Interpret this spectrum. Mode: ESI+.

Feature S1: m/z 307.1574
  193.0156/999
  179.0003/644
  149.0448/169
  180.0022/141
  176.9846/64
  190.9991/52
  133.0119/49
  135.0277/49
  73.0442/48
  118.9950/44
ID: Ranked ion formulas (unconfirmed): C14H27O5S+ 0.28. Retention 3.9 min.

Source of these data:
Organism: Thapsia garganica
Preparation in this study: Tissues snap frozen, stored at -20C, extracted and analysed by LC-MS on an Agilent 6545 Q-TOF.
Dataset: Thapsia Chemical Defense
